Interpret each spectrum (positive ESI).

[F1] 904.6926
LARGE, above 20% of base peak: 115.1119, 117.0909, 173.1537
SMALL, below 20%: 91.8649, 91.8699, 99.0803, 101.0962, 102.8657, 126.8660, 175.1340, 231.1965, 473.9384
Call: Tentative composition C46H98NO15+. Eluted at 11.7 min.
Ranked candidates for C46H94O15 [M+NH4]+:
43% CCCCOCC(C)OCC(C)OCC(C)OCC(C)OCC(C)OCC(C)OCC(C)OCC(C)OCC(C)OCC(C)OCC(C)OCC(C)OCC(C)OCC(C)O
9% CCCCOC(C)COC(C)COC(C)COC(C)COC(C)COC(C)COC(C)COC(C)COC(C)COC(C)COC(C)COC(C)COC(C)COC(C)CO
48% not listed
Fragment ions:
99.0803: C6H11O+
101.0962: C6H13O+
115.1119: C7H15O+
117.0909: C6H13O2+
173.1537: C10H21O2+
231.1965: C13H27O3+

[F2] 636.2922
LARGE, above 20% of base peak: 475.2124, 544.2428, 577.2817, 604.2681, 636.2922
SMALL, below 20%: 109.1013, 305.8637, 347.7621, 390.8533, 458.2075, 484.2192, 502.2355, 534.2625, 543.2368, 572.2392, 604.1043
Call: C37H39N4O6+; most likely C37H38N4O6 as [M+H]+. No structure assigned. What was isolated is the M+1 isotope of that ion. Eluted at 11.8 min.

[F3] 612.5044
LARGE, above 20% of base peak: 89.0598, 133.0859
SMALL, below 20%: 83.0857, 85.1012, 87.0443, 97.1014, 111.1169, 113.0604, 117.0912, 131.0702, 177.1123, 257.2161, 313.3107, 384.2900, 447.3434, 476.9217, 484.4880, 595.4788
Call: [M+NH4]+ of C32H66O9; a weak lead is CCCCCCCCCCCCCCCCOCCOCCOCCOCCOCCOCCOCCOCCO or something close to it. Eluted at 11.9 min.
Ranked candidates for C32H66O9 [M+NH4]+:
54% CCCCCCCCCCCCCCCCOCCOCCOCCOCCOCCOCCOCCOCCO
46% not listed
Fragment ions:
83.0857: C6H11+
85.1012: C6H13+
97.1014: C7H13+
111.1169: C8H15+
117.0912: C6H13O2+
313.3107: C20H41O2+
595.4788: C32H67O9+ (loss of NH3)

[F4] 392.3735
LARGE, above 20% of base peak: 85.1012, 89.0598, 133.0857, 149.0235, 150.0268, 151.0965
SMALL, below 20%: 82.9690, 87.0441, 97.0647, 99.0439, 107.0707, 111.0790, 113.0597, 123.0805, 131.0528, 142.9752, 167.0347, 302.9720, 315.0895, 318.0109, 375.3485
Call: Likely 2-[2-(2-hexadecoxyethoxy)ethoxy]ethanol, CCCCCCCCCCCCCCCCOCCOCCOCCO or a close isomer (C22H46O4, [M+NH4]+). Eluted at 12.0 min.
Ranked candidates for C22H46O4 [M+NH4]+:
70% 2-[2-(2-hexadecoxyethoxy)ethoxy]ethanol, CCCCCCCCCCCCCCCCOCCOCCOCCO
30% not listed
Fragment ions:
85.1012: C6H13+
87.0441: C4H7O2+
97.0647: C6H9O+
99.0439: C5H7O2+
107.0707: C4H11O3+
113.0597: C6H9O2+
123.0805: C8H11O+
151.0965: C6H15O4+

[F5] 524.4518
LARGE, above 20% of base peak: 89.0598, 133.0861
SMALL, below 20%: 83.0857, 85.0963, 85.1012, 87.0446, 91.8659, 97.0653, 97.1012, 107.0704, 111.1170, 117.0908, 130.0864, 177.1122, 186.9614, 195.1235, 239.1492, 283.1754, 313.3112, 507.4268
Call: [M+NH4]+ of C28H58O7; a weak lead is CCCCCCCCCCCCCCCCOCCOCCOCCOCCOCCOCCO or something close to it. Likely class: Organooxygen compounds. Eluted at 11.9 min.
Ranked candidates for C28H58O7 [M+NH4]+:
57% CCCCCCCCCCCCCCCCOCCOCCOCCOCCOCCOCCO
43% not listed
Fragment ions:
83.0857: C6H11+
85.1012: C6H13+
97.1012: C7H13+
283.1754: C12H27O7+
507.4268: C28H59O7+ (loss of NH3)

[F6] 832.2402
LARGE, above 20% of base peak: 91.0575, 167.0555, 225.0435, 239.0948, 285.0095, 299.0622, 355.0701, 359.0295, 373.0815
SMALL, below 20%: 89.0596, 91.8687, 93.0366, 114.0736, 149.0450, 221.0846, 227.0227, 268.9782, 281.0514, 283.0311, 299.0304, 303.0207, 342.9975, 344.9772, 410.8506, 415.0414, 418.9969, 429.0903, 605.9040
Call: Reads as siloxane background ion. Eluted at 11.8 min.

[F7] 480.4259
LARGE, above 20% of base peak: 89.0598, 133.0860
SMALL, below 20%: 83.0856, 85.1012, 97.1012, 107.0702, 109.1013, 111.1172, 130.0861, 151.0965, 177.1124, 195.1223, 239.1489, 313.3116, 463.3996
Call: [M+NH4]+ of C26H54O6; a weak lead is 2-[2-[2-[2-(2-hexadecoxyethoxy)ethoxy]ethoxy]ethoxy]ethanol, CCCCCCCCCCCCCCCCOCCOCCOCCOCCOCCO or something close to it. Eluted at 11.9 min.
Ranked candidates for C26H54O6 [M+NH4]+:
69% 2-[2-[2-[2-(2-hexadecoxyethoxy)ethoxy]ethoxy]ethoxy]ethanol, CCCCCCCCCCCCCCCCOCCOCCOCCOCCOCCO
31% not listed
Fragment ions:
85.1012: C6H13+
97.1012: C7H13+
151.0965: C6H15O4+
239.1489: C10H23O6+
463.3996: C26H55O6+ (loss of NH3)

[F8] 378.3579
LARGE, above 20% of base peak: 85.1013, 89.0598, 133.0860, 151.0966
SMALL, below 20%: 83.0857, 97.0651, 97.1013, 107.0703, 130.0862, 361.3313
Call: [M+NH4]+ of C21H44O4; a weak lead is 2-[2-(2-pentadecoxyethoxy)ethoxy]ethanol, CCCCCCCCCCCCCCCOCCOCCOCCO or something close to it. Likely class: Organooxygen compounds. Eluted at 11.6 min.
Ranked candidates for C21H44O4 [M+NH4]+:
66% 2-[2-(2-pentadecoxyethoxy)ethoxy]ethanol, CCCCCCCCCCCCCCCOCCOCCOCCO
34% not listed
Fragment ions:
85.1013: C6H13+
107.0703: C4H11O3+
151.0966: C6H15O4+
361.3313: C21H45O4+ (loss of NH3)

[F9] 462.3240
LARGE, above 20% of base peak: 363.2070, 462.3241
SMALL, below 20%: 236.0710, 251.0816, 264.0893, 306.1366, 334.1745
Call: Tentative formulas, best first: C24H48NO5S+ 0.13. Eluted at 11.9 min.

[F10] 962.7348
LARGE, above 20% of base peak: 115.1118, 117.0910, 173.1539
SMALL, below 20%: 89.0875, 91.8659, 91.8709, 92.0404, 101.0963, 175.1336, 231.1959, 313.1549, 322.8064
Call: Tentative composition C49H104NO16+. Eluted at 11.9 min.
Ranked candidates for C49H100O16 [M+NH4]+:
13% CCCCOCC(C)OCC(C)OCC(C)OCC(C)OCC(C)OCC(C)OCC(C)OCC(C)OCC(C)OCC(C)OCC(C)OCC(C)OCC(C)OCC(C)OCC(C)O (in silico)
87% not listed
Fragment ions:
101.0963: C6H13O+
115.1118: C7H15O+
117.0910: C6H13O2+
173.1539: C10H21O2+
175.1336: C9H19O3+
231.1959: C13H27O3+

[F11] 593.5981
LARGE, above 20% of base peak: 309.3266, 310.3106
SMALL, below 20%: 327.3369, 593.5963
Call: Likely CCCCCCCCCCCCCCCCCC(=O)NCCNC(=O)CCCCCCCCCCCCCCCCC or a close isomer (C38H76N2O2, [M+H]+). Eluted at 11.9 min.
Ranked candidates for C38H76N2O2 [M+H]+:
75% CCCCCCCCCCCCCCCCCC(=O)NCCNC(=O)CCCCCCCCCCCCCCCCC
25% not listed
Fragment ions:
309.3266: C20H41N2+
310.3106: C20H40NO+
327.3369: C20H43N2O+
593.5963: precursor

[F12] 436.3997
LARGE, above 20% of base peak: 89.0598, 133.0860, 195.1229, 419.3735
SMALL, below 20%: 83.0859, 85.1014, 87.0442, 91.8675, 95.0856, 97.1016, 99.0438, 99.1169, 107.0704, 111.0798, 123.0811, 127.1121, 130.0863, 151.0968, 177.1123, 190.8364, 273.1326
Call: Likely 2-[2-[2-(2-hexadecoxyethoxy)ethoxy]ethoxy]ethanol, CCCCCCCCCCCCCCCCOCCOCCOCCOCCO or a close isomer (C24H50O5, [M+NH4]+). Eluted at 11.9 min.
Ranked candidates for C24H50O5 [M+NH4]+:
72% 2-[2-[2-(2-hexadecoxyethoxy)ethoxy]ethoxy]ethanol, CCCCCCCCCCCCCCCCOCCOCCOCCOCCO
28% not listed
Fragment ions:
83.0859: C6H11+
85.1014: C6H13+
97.1016: C7H13+
107.0704: C4H11O3+
151.0968: C6H15O4+
195.1229: C8H19O5+
419.3735: C24H51O5+ (loss of NH3)

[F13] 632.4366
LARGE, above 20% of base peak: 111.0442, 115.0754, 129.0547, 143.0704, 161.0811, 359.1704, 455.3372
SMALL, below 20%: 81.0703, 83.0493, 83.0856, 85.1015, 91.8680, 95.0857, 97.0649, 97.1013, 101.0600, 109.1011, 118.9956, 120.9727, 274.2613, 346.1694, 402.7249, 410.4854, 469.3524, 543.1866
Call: [M+NH4]+ of C33H58O10; a weak lead is CCCCCCCCCCCCCCCC(=O)OCC(COC(=O)CCCCC(=O)OC)OC(=O)CCCCC(=O)OC or something close to it. Likely class: Glycerolipids. Eluted at 11.9 min.
Ranked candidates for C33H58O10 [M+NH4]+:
13% CCCCCCCCCCCCCCCC(=O)OCC(COC(=O)CCCCC(=O)OC)OC(=O)CCCCC(=O)OC
7% C=C(CCCCCCCCCCCCCC)OOCC(COC(=O)CCCCC(=O)OC)OC(=O)CCCCC(=O)OC
80% not listed
Fragment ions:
81.0703: C6H9+
83.0493: C5H7O+
83.0856: C6H11+
85.1015: C6H13+
95.0857: C7H11+
97.0649: C6H9O+
97.1013: C7H13+
101.0600: C5H9O2+
109.1011: C8H13+
111.0442: C6H7O2+
115.0754: C6H11O2+
129.0547: C6H9O3+
143.0704: C7H11O3+
161.0811: C7H13O4+
359.1704: C17H27O8+
455.3372: C26H47O6+ (loss of C7H15NO4)
469.3524: C27H49O6+ (loss of C6H13NO4)

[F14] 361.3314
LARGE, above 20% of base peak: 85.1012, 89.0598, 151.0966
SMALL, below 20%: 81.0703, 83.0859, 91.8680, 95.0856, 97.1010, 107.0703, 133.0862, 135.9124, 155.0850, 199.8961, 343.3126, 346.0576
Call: Likely 2-[2-(2-pentadecoxyethoxy)ethoxy]ethanol, CCCCCCCCCCCCCCCOCCOCCOCCO or a close isomer (C21H44O4, [M+H]+). Likely class: Organooxygen compounds. Eluted at 11.7 min.
Ranked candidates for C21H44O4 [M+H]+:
74% 2-[2-(2-pentadecoxyethoxy)ethoxy]ethanol, CCCCCCCCCCCCCCCOCCOCCOCCO
26% not listed
Fragment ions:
85.1012: C6H13+
95.0856: C7H11+
97.1010: C7H13+
107.0703: C4H11O3+
151.0966: C6H15O4+

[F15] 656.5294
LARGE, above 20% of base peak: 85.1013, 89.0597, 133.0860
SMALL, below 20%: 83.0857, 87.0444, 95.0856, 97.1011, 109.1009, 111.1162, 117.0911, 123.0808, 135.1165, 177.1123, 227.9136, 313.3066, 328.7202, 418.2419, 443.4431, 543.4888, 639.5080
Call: [M+NH4]+ of C34H70O10; a weak lead is CCCCCCCCCCCCCCCCOCCOCCOCCOCCOCCOCCOCCOCCOCCO or something close to it. Likely class: Organooxygen compounds. Eluted at 11.8 min.
Ranked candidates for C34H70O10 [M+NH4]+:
66% CCCCCCCCCCCCCCCCOCCOCCOCCOCCOCCOCCOCCOCCOCCO
34% not listed
Fragment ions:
83.0857: C6H11+
85.1013: C6H13+
87.0444: C4H7O2+
95.0856: C7H11+
97.1011: C7H13+
117.0911: C6H13O2+

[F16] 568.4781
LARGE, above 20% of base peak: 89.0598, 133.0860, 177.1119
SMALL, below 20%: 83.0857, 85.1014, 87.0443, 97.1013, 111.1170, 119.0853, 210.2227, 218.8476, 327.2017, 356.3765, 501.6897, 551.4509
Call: [M+NH4]+ of C30H62O8; a weak lead is CCCCCCCCCCCCCCCCOCCOCCOCCOCCOCCOCCOCCO or something close to it. Eluted at 11.9 min.
Ranked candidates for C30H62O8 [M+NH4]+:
69% CCCCCCCCCCCCCCCCOCCOCCOCCOCCOCCOCCOCCO
31% not listed
Fragment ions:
83.0857: C6H11+
85.1014: C6H13+
87.0443: C4H7O2+
97.1013: C7H13+
111.1170: C8H15+
119.0853: C9H11+
210.2227: C14H28N+
327.2017: C14H31O8+
551.4509: C30H63O8+ (loss of NH3)

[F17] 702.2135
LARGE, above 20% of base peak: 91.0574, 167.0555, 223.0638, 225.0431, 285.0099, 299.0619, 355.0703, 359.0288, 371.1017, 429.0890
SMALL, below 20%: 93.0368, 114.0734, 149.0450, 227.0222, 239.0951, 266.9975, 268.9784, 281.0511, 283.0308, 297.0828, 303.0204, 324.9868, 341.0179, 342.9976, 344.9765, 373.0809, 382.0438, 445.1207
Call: Reads as siloxane background ion. Eluted at 12.0 min.

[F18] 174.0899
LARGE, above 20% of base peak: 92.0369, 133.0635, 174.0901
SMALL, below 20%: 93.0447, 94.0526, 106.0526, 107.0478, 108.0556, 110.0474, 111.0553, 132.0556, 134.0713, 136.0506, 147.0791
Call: By mass alone: 132.0556 C7H6N3+. Eluted at 11.6 min.

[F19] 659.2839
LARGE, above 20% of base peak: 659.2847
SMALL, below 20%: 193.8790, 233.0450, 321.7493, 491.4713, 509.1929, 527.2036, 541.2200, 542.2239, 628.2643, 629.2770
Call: Tentative composition C37H40N4NaO6+. Eluted at 11.8 min.
Ranked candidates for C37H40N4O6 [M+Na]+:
19% C=CC1=C(C)C2=CC3=NC(=C(CC(=O)OC)C4=NC(=CC5=NC(=CC1=N2)C(C)=C5CC)C(C)=C4C(=O)OC)C(CCC(=O)OC)C3C
19% C=Cc1c2[nH]c(c1C)C=C1NC(=C3c4[nH]c(c(C)c4C(=O)C3C(=O)OC)C=c3[nH]c(c(C=O)c3CC)=C2)C(CCC(=O)OCC)C1C
62% not listed
Fragment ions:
509.1929: C30H30NaO6+ (loss of C7H10N4)
527.2036: C28H30N3NaO6+•
541.2200: C32H30N4NaO3+ (loss of C5H10O3)
628.2643: C36H37N4NaO5+•
659.2847: precursor

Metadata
Source given for the study: environmental samples
Instrument: Q Exactive
Material: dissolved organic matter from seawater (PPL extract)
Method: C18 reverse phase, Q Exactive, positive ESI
Extract: solid phase extraction (PPL), methanol
Dataset: Lab ETNP 2017 and 2018
Keywords: DOM, marine metabolomes
